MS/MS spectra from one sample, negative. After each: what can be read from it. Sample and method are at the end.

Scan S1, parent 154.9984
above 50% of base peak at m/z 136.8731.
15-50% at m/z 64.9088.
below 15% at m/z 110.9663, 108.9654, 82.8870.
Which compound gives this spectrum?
Ion formula probably C6H3O5-. Some main peaks are unassigned, so the spectrum may be mixed. Retention time: 875 s. Collision energy 35.

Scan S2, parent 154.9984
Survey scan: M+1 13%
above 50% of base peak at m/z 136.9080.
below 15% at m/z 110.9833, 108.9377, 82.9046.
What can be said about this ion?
Ion formula probably C6H3O5-. Some main peaks are unassigned, so the spectrum may be mixed. Retention time: 876 s. Collision energy 35.

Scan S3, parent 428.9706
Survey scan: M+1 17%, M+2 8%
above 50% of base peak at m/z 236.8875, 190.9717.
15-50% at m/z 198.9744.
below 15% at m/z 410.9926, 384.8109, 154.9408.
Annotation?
Ion formula probably C14H9N2O10S2-. Some main peaks are unassigned, so the spectrum may be mixed. Retention time: 878 s. Collision energy 35.

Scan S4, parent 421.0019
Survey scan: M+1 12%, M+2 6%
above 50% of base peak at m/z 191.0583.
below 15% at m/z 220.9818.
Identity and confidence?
Candidate ion formulas, none certain: C15H13BrF3N2O4- (score 0.51, explains 83%); C18H12BrF2N2O3- (score 0.49, explains 83%). The first would be C15H14BrF3N2O4 as [M-H]-. Retention time: 883 s. Collision energy 35.

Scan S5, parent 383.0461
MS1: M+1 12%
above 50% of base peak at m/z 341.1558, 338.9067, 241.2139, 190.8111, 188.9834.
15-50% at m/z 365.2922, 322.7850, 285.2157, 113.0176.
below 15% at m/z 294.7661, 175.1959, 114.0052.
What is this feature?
Ion formula probably C12H15O14-. Another ion of the same compound would help confirm this. Some main peaks are unassigned, so the spectrum may be mixed. Retention time: 887 s. Collision energy 35.

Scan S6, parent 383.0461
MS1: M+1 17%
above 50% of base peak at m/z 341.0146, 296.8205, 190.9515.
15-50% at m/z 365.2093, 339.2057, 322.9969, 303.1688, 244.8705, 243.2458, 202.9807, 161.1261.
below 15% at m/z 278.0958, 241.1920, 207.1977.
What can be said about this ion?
Ion formula probably C12H15O14-. Another ion of the same compound would help confirm this. Some main peaks are unassigned, so the spectrum may be mixed. Retention time: 890 s. Collision energy 35.

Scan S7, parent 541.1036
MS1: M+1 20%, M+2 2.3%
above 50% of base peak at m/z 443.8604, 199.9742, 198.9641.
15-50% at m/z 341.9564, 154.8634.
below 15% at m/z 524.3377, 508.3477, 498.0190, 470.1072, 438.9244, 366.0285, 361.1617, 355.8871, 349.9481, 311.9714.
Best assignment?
Likely inorganic or metal-containing ion. Retention time: 890 s. Collision energy 35.

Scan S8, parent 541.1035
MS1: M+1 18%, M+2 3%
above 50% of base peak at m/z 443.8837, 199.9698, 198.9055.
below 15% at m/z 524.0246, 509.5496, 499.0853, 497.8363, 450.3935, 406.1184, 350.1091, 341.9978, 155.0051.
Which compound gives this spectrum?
Likely inorganic or metal-containing ion. Retention time: 895 s. Collision energy 35.

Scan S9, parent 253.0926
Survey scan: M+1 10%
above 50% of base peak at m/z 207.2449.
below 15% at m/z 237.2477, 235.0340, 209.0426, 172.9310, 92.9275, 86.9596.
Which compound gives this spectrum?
Ion formula probably C9H17O8-. Some main peaks are unassigned, so the spectrum may be mixed. Retention time: 897 s. Collision energy 35.

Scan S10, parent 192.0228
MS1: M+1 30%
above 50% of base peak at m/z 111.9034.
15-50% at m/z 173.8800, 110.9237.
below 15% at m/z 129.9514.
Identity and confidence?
Likely inorganic or metal-containing ion. Retention time: 897 s. Collision energy 35.

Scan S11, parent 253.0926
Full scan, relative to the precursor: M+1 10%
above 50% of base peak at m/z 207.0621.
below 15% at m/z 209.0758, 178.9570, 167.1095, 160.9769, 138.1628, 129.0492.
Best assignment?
Ion formula probably C9H17O8-. This scan alone may not settle the call. Some main peaks are unassigned, so the spectrum may be mixed. Retention time: 898 s. Collision energy 35.

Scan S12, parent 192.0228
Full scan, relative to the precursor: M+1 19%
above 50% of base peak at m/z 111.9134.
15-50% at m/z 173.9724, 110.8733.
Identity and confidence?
Likely inorganic or metal-containing ion. Retention time: 900 s. Collision energy 35.

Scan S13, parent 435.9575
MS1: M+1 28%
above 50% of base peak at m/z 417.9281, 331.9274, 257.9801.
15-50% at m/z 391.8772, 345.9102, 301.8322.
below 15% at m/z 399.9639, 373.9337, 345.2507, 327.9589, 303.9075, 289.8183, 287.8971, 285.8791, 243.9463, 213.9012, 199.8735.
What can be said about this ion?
Likely inorganic or metal-containing ion. Retention time: 905 s. Collision energy 35.

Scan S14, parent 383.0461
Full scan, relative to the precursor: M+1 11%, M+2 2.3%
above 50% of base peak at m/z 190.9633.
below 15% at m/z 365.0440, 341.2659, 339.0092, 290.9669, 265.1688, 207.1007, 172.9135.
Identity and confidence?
Likely inorganic or metal-containing ion. Retention time: 911 s. Collision energy 35.

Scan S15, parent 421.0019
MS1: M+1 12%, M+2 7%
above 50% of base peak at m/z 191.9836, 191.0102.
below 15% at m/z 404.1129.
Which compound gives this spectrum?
Likely inorganic or metal-containing ion. This scan alone may not settle the call. Retention time: 912 s. Collision energy 35.

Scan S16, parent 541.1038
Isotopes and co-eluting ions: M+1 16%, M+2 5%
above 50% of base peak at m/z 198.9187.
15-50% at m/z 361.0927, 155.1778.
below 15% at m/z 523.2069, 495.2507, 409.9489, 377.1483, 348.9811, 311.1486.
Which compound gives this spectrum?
Ion formula probably C27H20F3N2O5S-. This scan alone may not settle the call. Some main peaks are unassigned, so the spectrum may be mixed. Retention time: 914 s. Collision energy 35.

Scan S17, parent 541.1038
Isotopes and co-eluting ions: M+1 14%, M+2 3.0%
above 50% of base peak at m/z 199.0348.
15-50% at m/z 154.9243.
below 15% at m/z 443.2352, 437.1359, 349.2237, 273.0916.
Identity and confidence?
Tentatively elismetrep, O=C(O)c1ccc(S(=O)(=O)N(Cc2ccc(OC(F)(F)F)cc2)c2ncc3ccccc3c2C2CC2)cc1 (C27H21F3N2O5S, [M-H]-). Retention time: 916 s. Collision energy 35.
Candidates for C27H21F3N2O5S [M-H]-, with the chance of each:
- elismetrep, O=C(O)c1ccc(S(=O)(=O)N(Cc2ccc(OC(F)(F)F)cc2)c2ncc3ccccc3c2C2CC2)cc1 52%
- something else 48%
Assigned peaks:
- 199.0348 C8H8FN2OS-

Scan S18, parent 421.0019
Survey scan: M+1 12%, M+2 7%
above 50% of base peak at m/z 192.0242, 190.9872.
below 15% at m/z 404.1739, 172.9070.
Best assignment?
Likely inorganic or metal-containing ion. This scan alone may not settle the call. Retention time: 917 s. Collision energy 35.

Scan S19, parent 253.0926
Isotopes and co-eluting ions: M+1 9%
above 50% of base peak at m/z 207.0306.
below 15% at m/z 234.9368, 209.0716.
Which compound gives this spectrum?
Ion formula probably C9H17O8-. Some main peaks are unassigned, so the spectrum may be mixed. Retention time: 920 s. Collision energy 35.

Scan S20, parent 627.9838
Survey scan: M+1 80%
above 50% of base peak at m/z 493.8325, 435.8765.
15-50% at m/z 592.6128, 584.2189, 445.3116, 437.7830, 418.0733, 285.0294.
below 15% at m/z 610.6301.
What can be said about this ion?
Likely inorganic or metal-containing ion. Retention time: 921 s. Collision energy 35.

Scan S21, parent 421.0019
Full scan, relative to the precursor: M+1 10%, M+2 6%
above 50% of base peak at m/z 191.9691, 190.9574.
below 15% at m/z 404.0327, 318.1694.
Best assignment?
Likely inorganic or metal-containing ion. Retention time: 922 s. Collision energy 35.

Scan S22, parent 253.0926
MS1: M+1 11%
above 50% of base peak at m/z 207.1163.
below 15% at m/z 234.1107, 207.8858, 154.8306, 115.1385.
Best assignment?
Ion formula probably C9H17O8-. This scan alone may not settle the call. Some main peaks are unassigned, so the spectrum may be mixed. Retention time: 923 s. Collision energy 35.

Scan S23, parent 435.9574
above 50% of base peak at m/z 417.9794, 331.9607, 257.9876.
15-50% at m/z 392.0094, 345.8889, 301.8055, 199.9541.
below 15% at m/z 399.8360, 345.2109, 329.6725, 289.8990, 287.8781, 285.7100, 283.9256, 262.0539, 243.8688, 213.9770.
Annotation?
Likely inorganic or metal-containing ion. Retention time: 930 s. Collision energy 35.

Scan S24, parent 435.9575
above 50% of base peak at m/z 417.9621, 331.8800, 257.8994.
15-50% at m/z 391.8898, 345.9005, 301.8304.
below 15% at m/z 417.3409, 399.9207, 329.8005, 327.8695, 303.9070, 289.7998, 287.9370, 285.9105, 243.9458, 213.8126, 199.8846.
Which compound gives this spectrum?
Likely inorganic or metal-containing ion. Retention time: 933 s. Collision energy 35.

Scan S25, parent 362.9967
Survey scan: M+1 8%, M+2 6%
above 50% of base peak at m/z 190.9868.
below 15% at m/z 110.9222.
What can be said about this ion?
Likely inorganic or metal-containing ion. Retention time: 933 s. Collision energy 35.

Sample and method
Listed for the study as a whole: Petroselinum crispum, blank sample
Acquired on: LTQ-FT (Thermo Fisher Scientific)
Sample metadata: cultivar: Paramount; tissue: root; organism: Petroselinum crispum; treatment: cultivation shelf grown
Project: LC-MS analysis of parsley
Repository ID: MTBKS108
